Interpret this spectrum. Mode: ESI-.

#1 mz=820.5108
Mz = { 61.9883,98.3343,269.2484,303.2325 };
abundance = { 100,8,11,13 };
Tentative composition C43H76NNaO10P-. This ion alone may not settle the call. Collision energy 27.5.
Peaks: 303.2325: C20H31O2- | 269.2484: C17H33O2-
